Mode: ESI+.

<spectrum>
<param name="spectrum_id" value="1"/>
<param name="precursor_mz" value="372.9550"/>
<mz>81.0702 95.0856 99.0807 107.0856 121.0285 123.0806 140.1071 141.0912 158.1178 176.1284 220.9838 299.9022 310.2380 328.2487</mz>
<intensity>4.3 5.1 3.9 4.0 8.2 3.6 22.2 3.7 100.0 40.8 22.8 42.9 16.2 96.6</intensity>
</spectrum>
Ion formula probably C13H15Br2N2O+. Some main peaks are unassigned, so the spectrum may be mixed. Retention time: 8.8 min.

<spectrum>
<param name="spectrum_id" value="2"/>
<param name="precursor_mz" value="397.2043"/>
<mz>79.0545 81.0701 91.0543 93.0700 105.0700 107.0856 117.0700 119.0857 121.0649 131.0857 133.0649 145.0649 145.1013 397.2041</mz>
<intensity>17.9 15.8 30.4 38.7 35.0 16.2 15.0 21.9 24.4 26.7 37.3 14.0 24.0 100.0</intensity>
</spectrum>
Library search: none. Formula candidates: C21H33O5S+ 0.22; C24H30ClN2O+ 0.21. By mass alone: 145.1013 C11H13+, 131.0857 C10H11+, 121.0649 C8H9O+, 119.0857 C9H11+, 117.0700 C9H9+, 107.0856 C8H11+, 105.0700 C8H9+, 93.0700 C7H9+, 91.0543 C7H7+, 81.0701 C6H9+, 79.0545 C6H7+. Commonly read as 91.0543 (benzyl or tropylium), though other structures fit. Retention time: 8.8 min.

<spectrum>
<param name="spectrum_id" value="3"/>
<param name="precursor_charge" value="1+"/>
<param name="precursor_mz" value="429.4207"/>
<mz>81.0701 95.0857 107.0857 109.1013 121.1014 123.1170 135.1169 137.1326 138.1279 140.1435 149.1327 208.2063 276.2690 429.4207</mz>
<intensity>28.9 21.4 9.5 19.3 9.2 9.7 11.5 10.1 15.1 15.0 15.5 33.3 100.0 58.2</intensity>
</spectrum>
[M+H]+ of C29H52N2; a weak lead is CC(C)=CCNCCCCN(CC=C(C)C)CC1C(C)=CCC2C(C)(C)CCCC12C or something close to it. Retention time: 8.8 min.
Annotated peaks: m/z 81.0701 C6H9+ | m/z 95.0857 C7H11+ | m/z 107.0857 C8H11+ | m/z 109.1013 C8H13+ | m/z 121.1014 C9H13+ | m/z 123.1170 C9H15+ | m/z 135.1169 C10H15+ | m/z 137.1326 C10H17+ | m/z 138.1279 C9H16N+ | m/z 140.1435 C9H18N+ | m/z 149.1327 C11H17+ | m/z 208.2063 C14H26N+ | m/z 276.2690 C19H34N+ | m/z 429.4207 C29H53N2+ (precursor)
Possible structures for C29H52N2 [M+H]+ (probability): CC(C)=CCNCCCCN(CC=C(C)C)CC1C(C)=CCC2C(C)(C)CCCC12C 19% | CC(C)=CCCC(C)=CCCC(C)=CCNCCCCNCC=C(C)CCC=C(C)C (in silico) 10% | something else 71%

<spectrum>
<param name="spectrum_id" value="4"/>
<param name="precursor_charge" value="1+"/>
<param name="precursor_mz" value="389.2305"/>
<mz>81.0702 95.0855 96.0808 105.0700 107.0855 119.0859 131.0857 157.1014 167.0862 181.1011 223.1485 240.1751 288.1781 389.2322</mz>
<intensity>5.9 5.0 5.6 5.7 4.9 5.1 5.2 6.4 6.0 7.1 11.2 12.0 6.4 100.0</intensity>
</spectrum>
C21H34NaO5+; most likely C21H34O5 as [M+Na]+. No structure assigned. Retention time: 8.8 min.
Annotated peaks: m/z 81.0702 C6H9+ | m/z 95.0855 C7H11+ | m/z 105.0700 C8H9+ | m/z 107.0855 C8H11+ | m/z 119.0859 C9H11+ | m/z 131.0857 C10H11+ | m/z 157.1014 C12H13+ | m/z 167.0862 C13H11+ | m/z 181.1011 C14H13+ | m/z 389.2322 C21H34NaO5+ (precursor)

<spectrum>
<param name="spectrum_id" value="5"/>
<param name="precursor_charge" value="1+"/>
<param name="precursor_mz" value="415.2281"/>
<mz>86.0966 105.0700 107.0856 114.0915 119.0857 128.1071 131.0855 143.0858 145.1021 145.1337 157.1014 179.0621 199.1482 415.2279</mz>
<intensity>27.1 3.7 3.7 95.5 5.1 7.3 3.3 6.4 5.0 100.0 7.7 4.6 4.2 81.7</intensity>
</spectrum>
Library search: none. No confident formula. By mass alone: 157.1014 C12H13+, 145.1337 C7H17N2O+, 143.0858 C11H11+, 128.1071 C7H14NO+, 119.0857 C9H11+, 114.0915 C6H12NO+, 86.0966 C5H12N+. Commonly read as 86.0966 (leucine or isoleucine immonium), though other structures fit. Retention time: 8.8 min.

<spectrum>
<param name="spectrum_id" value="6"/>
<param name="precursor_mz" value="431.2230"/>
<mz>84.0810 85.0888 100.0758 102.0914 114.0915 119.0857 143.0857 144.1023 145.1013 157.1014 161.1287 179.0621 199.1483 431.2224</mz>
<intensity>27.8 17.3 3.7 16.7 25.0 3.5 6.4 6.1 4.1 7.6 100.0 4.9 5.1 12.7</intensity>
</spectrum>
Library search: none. Formula candidates: C22H37Cl2N2O2+ 0.09. By mass alone: 161.1287 C7H17N2O2+, 157.1014 C12H13+, 144.1023 C7H14NO2+, 143.0857 C11H11+, 114.0915 C6H12NO+, 102.0914 C5H12NO+, 84.0810 C5H10N+. Commonly read as 84.0810 (lysine or pipecolate immonium), though other structures fit. Retention time: 8.9 min.

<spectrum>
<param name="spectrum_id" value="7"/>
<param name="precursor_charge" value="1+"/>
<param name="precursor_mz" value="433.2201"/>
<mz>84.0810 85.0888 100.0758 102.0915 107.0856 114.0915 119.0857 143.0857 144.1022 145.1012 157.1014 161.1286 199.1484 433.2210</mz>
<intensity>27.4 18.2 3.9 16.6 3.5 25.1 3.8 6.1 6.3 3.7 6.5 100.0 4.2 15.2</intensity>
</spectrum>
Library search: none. Formula candidates: C20H29N6O5+ 0.08. By mass alone: 161.1286 C7H17N2O2+, 157.1014 C12H13+, 144.1022 C7H14NO2+, 143.0857 C11H11+, 114.0915 C6H12NO+, 102.0915 C5H12NO+, 84.0810 C5H10N+. Commonly read as 84.0810 (lysine or pipecolate immonium), though other structures fit. Retention time: 8.9 min.

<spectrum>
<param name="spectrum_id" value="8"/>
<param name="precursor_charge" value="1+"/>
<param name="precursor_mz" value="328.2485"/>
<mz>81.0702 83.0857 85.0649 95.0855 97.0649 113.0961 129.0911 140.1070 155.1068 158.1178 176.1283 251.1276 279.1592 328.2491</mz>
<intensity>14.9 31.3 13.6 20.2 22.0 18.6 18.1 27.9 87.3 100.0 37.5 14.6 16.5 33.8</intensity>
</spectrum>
Likely CC(C)CC1NC(=O)CCCCCCCC(C)OC(=O)CC1O or a close isomer (C18H33NO4, [M+H]+). Retention time: 8.9 min.
Annotated peaks: m/z 81.0702 C6H9+ | m/z 83.0857 C6H11+ | m/z 85.0649 C5H9O+ | m/z 95.0855 C7H11+ | m/z 97.0649 C6H9O+ | m/z 113.0961 C7H13O+ | m/z 129.0911 C7H13O2+ | m/z 140.1070 C8H14NO+ | m/z 155.1068 C9H15O2+ | m/z 158.1178 C8H16NO2+ | m/z 176.1283 C8H18NO3+ | m/z 328.2491 C18H34NO4+ (precursor)

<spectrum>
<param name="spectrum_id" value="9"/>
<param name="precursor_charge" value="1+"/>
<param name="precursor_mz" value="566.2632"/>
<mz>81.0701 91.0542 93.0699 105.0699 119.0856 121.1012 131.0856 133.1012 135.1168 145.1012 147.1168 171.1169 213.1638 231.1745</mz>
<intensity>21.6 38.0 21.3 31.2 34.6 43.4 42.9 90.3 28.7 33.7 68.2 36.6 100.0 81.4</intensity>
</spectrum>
A weak lead: SQMG 16:4, C25H40O11S, [M+NH4]+. Retention time: 8.9 min.
Annotated peaks: m/z 81.0701 C6H9+ | m/z 91.0542 C7H7+ | m/z 93.0699 C7H9+ | m/z 105.0699 C8H9+ | m/z 119.0856 C9H11+ | m/z 121.1012 C9H13+ | m/z 131.0856 C10H11+ | m/z 133.1012 C10H13+ | m/z 135.1168 C10H15+ | m/z 145.1012 C11H13+ | m/z 147.1168 C11H15+ | m/z 171.1169 C13H15+ | m/z 213.1638 C16H21+ | m/z 231.1745 C16H23O+

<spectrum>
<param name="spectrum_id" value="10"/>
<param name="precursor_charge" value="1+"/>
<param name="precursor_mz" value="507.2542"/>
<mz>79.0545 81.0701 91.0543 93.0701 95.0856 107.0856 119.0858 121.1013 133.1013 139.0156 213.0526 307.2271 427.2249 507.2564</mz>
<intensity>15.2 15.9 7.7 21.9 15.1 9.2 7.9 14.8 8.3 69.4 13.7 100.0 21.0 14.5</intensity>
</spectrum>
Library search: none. No confident formula. By mass alone: 133.1013 C10H13+, 121.1013 C9H13+, 119.0858 C9H11+, 107.0856 C8H11+, 95.0856 C7H11+, 93.0701 C7H9+, 91.0543 C7H7+, 81.0701 C6H9+, 79.0545 C6H7+. Retention time: 8.9 min.

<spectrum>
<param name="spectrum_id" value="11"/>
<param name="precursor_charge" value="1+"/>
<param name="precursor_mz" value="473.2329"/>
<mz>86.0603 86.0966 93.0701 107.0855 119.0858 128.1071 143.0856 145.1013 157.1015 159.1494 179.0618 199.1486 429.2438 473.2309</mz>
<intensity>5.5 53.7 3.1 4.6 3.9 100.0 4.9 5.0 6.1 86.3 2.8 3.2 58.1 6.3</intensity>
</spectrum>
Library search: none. Formula candidates: C23H33N6O3S+ 0.23. Mass differences fit CO2 to 429.2438. By mass alone: 159.1494 C8H19N2O+, 157.1015 C12H13+, 145.1013 C11H13+, 128.1071 C7H14NO+, 86.0966 C5H12N+, 86.0603 C4H8NO+. Commonly read as 86.0966 (leucine or isoleucine immonium), though other structures fit. Retention time: 8.9 min.

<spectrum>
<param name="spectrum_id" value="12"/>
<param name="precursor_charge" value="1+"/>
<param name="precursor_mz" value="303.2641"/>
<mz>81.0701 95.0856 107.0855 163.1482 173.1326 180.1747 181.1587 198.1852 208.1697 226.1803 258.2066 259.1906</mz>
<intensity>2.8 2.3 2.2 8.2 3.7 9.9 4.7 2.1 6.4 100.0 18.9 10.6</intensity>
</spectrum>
Ion formula probably C16H35N2O3+. Retention time: 9.0 min.
Annotated peaks: m/z 163.1482 C12H19+ | m/z 208.1697 C13H22NO+ | m/z 226.1803 C13H24NO2+ | m/z 258.2066 C14H28NO3+

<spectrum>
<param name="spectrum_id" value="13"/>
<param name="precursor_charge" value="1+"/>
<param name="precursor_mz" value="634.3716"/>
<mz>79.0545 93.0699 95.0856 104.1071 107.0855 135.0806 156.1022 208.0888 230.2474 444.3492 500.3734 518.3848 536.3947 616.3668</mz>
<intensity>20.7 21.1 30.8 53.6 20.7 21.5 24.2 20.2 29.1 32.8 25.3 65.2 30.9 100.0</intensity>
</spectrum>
Ion formula probably C36H53NNaO7+. The call may need more than this one scan. Retention time: 9.0 min.
Annotated peaks: m/z 79.0545 C6H7+ | m/z 93.0699 C7H9+ | m/z 95.0856 C7H11+ | m/z 104.1071 C5H14NO+ | m/z 107.0855 C8H11+ | m/z 135.0806 C9H11O+ | m/z 156.1022 C8H14NO2+ | m/z 208.0888 C15H12O+• | m/z 230.2474 C14H32NO+ | m/z 500.3734 C31H50NO4+

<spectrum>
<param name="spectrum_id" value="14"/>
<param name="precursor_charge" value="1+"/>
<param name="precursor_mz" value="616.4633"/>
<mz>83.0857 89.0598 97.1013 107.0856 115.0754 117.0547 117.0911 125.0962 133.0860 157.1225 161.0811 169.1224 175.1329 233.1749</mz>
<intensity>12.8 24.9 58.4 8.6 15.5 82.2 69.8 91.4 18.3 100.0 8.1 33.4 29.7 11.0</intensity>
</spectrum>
[M+NH4]+ of C30H62O11; a weak lead is PPG (10), CC(O)COC(C)COC(C)COC(C)COC(C)COC(C)COC(C)COC(C)COC(C)COC(C)CO or something close to it. Retention time: 9.0 min.
Annotated peaks: m/z 83.0857 C6H11+ | m/z 89.0598 C4H9O2+ | m/z 97.1013 C7H13+ | m/z 107.0856 C8H11+ | m/z 115.0754 C6H11O2+ | m/z 117.0547 C5H9O3+ | m/z 117.0911 C6H13O2+ | m/z 125.0962 C8H13O+ | m/z 133.0860 C6H13O3+ | m/z 157.1225 C9H17O2+ | m/z 161.0811 C7H13O4+ | m/z 169.1224 C10H17O2+ | m/z 175.1329 C9H19O3+ | m/z 233.1749 C12H25O4+

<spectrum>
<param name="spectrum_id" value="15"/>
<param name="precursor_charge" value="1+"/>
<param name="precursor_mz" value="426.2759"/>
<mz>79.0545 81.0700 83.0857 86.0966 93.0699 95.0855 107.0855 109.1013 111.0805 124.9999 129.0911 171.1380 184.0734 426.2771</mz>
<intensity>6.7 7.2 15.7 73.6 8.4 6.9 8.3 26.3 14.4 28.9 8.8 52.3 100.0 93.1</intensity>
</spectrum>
Ion formula probably C23H41NO4P+. Retention time: 9.0 min.
Annotated peaks: m/z 79.0545 C6H7+ | m/z 81.0700 C6H9+ | m/z 83.0857 C6H11+ | m/z 86.0966 C5H12N+ | m/z 93.0699 C7H9+ | m/z 95.0855 C7H11+ | m/z 107.0855 C8H11+ | m/z 109.1013 C8H13+ | m/z 111.0805 C7H11O+ | m/z 124.9999 C2H6O4P+ | m/z 184.0734 C5H15NO4P+ | m/z 426.2771 C23H41NO4P+ (precursor)

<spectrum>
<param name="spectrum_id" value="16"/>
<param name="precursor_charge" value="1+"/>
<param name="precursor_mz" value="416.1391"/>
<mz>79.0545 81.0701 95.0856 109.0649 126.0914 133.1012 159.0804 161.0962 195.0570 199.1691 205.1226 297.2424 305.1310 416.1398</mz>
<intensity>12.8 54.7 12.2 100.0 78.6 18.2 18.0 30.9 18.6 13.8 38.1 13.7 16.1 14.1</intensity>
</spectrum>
Ion formula probably C20H28Cl2NO4+. Retention time: 9.1 min.
Annotated peaks: m/z 79.0545 C6H7+ | m/z 81.0701 C6H9+ | m/z 95.0856 C7H11+ | m/z 109.0649 C7H9O+ | m/z 126.0914 C7H12NO+ | m/z 133.1012 C10H13+ | m/z 159.0804 C11H11O+ | m/z 161.0962 C11H13O+ | m/z 195.0570 C11H12ClO+ | m/z 199.1691 C12H23O2+ | m/z 205.1226 C13H17O2+ | m/z 305.1310 C18H22ClO2+ | m/z 416.1398 C20H28Cl2NO4+ (precursor)

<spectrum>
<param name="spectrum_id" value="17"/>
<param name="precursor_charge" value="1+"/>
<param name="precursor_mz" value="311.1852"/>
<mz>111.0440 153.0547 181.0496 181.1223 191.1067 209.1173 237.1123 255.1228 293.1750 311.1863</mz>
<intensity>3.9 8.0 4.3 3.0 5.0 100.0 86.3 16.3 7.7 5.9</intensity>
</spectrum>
C17H27O5+; most likely C17H26O5 as [M+H]+. No structure assigned. Retention time: 9.1 min.
Annotated peaks: m/z 153.0547 C8H9O3+ | m/z 181.0496 C9H9O4+ | m/z 191.1067 C12H15O2+ | m/z 209.1173 C12H17O3+ | m/z 237.1123 C13H17O4+ | m/z 255.1228 C13H19O5+ | m/z 293.1750 C17H25O4+ | m/z 311.1863 C17H27O5+ (precursor)

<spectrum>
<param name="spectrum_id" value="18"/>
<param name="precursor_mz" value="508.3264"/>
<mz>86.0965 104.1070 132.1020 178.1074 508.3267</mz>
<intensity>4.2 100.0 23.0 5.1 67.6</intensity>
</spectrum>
Likely CCC=CCC=CCC=CCC=CCC=CCC(=O)OCC(O)COC(OCC[N+](C)(C)C)C(=O)[O-] or a close isomer (C28H45NO7, [M+H]+). Retention time: 9.2 min.
Annotated peaks: m/z 86.0965 C5H12N+ | m/z 104.1070 C5H14NO+ | m/z 132.1020 C6H14NO2+ | m/z 178.1074 C7H16NO4+ | m/z 508.3267 C28H46NO7+ (precursor)
Possible structures for C28H45NO7 [M+H]+ (probability): CCC=CCC=CCC=CCC=CCC=CCC(=O)OCC(O)COC(OCC[N+](C)(C)C)C(=O)[O-] 71% | something else 29%

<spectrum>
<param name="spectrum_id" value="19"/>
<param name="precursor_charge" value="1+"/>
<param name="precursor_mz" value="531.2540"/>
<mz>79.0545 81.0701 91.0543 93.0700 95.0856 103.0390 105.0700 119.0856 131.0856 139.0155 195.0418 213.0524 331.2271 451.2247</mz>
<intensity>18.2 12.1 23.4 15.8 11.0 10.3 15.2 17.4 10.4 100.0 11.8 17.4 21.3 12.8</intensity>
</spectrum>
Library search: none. Formula candidates: C26H44O7PS+ 0.10. By mass alone: 131.0856 C10H11+, 119.0856 C9H11+, 105.0700 C8H9+, 103.0390 C4H7O3+, 95.0856 C7H11+, 93.0700 C7H9+, 91.0543 C7H7+, 81.0701 C6H9+, 79.0545 C6H7+. Commonly read as 91.0543 (benzyl or tropylium), though other structures fit. Retention time: 9.2 min.

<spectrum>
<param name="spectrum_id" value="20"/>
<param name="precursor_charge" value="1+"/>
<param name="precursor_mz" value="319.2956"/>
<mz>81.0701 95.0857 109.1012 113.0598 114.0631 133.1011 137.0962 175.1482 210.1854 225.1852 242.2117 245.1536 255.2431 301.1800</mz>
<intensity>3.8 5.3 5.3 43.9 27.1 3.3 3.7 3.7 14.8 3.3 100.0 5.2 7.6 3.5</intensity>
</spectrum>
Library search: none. No confident formula. By mass alone: 113.0598 C6H9O2+, 109.1012 C8H13+, 95.0857 C7H11+. Retention time: 9.2 min.

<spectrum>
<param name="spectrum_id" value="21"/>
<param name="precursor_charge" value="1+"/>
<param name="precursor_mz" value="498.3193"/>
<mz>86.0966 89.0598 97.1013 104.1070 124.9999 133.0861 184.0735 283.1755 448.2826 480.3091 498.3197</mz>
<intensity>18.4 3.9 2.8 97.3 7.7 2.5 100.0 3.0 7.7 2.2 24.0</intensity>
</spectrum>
A weak lead: LPC 15:0;O, C23H48NO8P, [M+H]+. Retention time: 9.3 min.
Annotated peaks: m/z 86.0966 C5H12N+ | m/z 104.1070 C5H14NO+ | m/z 124.9999 C2H6O4P+ | m/z 184.0735 C5H15NO4P+ | m/z 448.2826 C22H43NO6P+ | m/z 498.3197 C23H49NO8P+ (precursor)

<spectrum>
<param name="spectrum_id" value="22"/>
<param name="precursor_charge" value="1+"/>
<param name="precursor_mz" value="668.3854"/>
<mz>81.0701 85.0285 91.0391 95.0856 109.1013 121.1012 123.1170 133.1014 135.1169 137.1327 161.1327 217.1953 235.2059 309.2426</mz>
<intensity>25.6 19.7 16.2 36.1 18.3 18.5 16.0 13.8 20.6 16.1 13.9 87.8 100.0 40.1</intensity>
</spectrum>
Ion formula probably C31H58NO14+. Retention time: 9.3 min.
Annotated peaks: m/z 81.0701 C6H9+ | m/z 85.0285 C4H5O2+ | m/z 91.0391 C3H7O3+ | m/z 95.0856 C7H11+ | m/z 109.1013 C8H13+ | m/z 121.1012 C9H13+ | m/z 123.1170 C9H15+ | m/z 133.1014 C10H13+ | m/z 135.1169 C10H15+ | m/z 137.1327 C10H17+ | m/z 161.1327 C12H17+ | m/z 217.1953 C16H25+ | m/z 235.2059 C16H27O+ | m/z 309.2426 C19H33O3+

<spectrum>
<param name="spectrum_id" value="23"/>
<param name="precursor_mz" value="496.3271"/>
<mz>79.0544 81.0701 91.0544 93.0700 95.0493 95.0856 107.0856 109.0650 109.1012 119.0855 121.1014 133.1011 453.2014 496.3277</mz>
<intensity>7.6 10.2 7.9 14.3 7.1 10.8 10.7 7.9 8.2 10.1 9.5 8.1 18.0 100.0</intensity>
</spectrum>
Ion formula probably C27H46NO7+. Retention time: 9.3 min.
Annotated peaks: m/z 79.0544 C6H7+ | m/z 81.0701 C6H9+ | m/z 91.0544 C7H7+ | m/z 93.0700 C7H9+ | m/z 95.0493 C6H7O+ | m/z 95.0856 C7H11+ | m/z 107.0856 C8H11+ | m/z 109.0650 C7H9O+ | m/z 109.1012 C8H13+ | m/z 119.0855 C9H11+ | m/z 121.1014 C9H13+ | m/z 133.1011 C10H13+ | m/z 496.3277 C27H46NO7+ (precursor)

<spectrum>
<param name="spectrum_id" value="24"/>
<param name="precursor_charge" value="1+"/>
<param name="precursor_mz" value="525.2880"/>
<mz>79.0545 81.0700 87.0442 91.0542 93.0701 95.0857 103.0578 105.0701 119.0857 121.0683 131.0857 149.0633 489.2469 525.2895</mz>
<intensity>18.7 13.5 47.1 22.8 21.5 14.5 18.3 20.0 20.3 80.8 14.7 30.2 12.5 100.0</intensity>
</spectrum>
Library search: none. No confident formula. By mass alone: 131.0857 C10H11+, 119.0857 C9H11+, 105.0701 C8H9+, 95.0857 C7H11+, 93.0701 C7H9+, 91.0542 C7H7+, 87.0442 C4H7O2+, 81.0700 C6H9+, 79.0545 C6H7+. Commonly read as 91.0542 (benzyl or tropylium), though other structures fit. Retention time: 9.3 min.

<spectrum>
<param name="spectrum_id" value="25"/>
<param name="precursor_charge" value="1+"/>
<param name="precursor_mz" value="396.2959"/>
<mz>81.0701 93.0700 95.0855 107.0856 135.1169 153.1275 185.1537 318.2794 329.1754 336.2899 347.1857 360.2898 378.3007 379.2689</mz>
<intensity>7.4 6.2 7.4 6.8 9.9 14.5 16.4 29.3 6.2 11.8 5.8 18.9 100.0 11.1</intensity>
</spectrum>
Ion formula C19H42NO7+; adduct and structure open. A better scan would help confirm this. Retention time: 9.3 min.

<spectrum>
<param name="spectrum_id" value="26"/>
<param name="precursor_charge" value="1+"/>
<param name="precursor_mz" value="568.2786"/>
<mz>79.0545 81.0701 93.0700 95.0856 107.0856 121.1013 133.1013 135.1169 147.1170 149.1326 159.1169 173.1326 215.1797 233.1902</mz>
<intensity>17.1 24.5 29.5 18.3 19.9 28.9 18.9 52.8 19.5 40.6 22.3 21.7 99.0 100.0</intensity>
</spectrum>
A weak lead: SQMG 16:3, C25H42O11S, [M+NH4]+. Retention time: 9.3 min.
Annotated peaks: m/z 79.0545 C6H7+ | m/z 81.0701 C6H9+ | m/z 93.0700 C7H9+ | m/z 95.0856 C7H11+ | m/z 107.0856 C8H11+ | m/z 121.1013 C9H13+ | m/z 133.1013 C10H13+ | m/z 135.1169 C10H15+ | m/z 147.1170 C11H15+ | m/z 149.1326 C11H17+ | m/z 159.1169 C12H15+ | m/z 173.1326 C13H17+ | m/z 215.1797 C16H23+ | m/z 233.1902 C16H25O+

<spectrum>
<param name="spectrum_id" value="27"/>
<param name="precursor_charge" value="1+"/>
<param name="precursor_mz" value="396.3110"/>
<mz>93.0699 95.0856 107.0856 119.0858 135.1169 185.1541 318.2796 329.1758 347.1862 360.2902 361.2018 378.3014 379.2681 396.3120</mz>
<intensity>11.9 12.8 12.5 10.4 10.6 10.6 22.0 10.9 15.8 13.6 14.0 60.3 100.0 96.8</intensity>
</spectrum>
Ion formula C23H42NO4+; adduct and structure open. Retention time: 9.3 min.
Annotated peaks: m/z 93.0699 C7H9+ | m/z 95.0856 C7H11+ | m/z 107.0856 C8H11+ | m/z 119.0858 C9H11+ | m/z 135.1169 C10H15+ | m/z 185.1541 C11H21O2+ | m/z 318.2796 C21H36NO+ | m/z 360.2902 C23H38NO2+ | m/z 378.3014 C23H40NO3+ | m/z 396.3120 C23H42NO4+ (precursor)

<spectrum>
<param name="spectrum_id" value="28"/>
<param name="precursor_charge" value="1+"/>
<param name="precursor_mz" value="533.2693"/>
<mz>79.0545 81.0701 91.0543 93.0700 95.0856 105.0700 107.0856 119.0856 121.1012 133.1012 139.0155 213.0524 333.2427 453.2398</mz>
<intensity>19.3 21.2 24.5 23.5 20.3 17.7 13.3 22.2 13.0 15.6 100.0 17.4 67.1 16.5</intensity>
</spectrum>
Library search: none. No confident formula. By mass alone: 133.1012 C10H13+, 121.1012 C9H13+, 119.0856 C9H11+, 107.0856 C8H11+, 105.0700 C8H9+, 95.0856 C7H11+, 93.0700 C7H9+, 91.0543 C7H7+, 81.0701 C6H9+, 79.0545 C6H7+. Commonly read as 91.0543 (benzyl or tropylium), though other structures fit. Retention time: 9.3 min.

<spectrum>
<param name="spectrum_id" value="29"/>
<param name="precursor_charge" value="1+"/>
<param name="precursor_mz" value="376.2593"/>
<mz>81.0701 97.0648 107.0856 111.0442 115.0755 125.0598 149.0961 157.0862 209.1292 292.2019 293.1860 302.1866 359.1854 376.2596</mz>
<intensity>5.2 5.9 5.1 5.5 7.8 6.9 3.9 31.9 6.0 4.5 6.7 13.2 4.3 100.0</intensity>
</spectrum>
C21H34N3O3+; most likely C21H33N3O3 as [M+H]+. No structure assigned. A better scan would help confirm this. Retention time: 9.4 min.
Annotated peaks: m/z 81.0701 C6H9+ | m/z 97.0648 C6H9O+ | m/z 107.0856 C8H11+ | m/z 111.0442 C6H7O2+ | m/z 115.0755 C6H11O2+ | m/z 125.0598 C7H9O2+ | m/z 149.0961 C10H13O+ | m/z 157.0862 C8H13O3+ | m/z 209.1292 C11H17N2O2+ | m/z 292.2019 C16H26N3O2+ | m/z 293.1860 C16H25N2O3+ | m/z 302.1866 C17H24N3O2+ | m/z 376.2596 C21H34N3O3+ (precursor)
Possible structures for C21H33N3O3 [M+H]+ (probability): CC(C)(C)C(=O)Nc1cc(NC(=O)C(C)(C)C)cc(NC(=O)C(C)(C)C)c1 13% | something else 87%

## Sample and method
Source given for the study: Ocean Environmental Samples
MS platform: Q Exactive
Study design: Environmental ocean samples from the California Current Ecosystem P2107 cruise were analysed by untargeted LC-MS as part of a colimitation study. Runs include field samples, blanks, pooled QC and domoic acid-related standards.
Sample metadata: method: Q Exactive
Dataset: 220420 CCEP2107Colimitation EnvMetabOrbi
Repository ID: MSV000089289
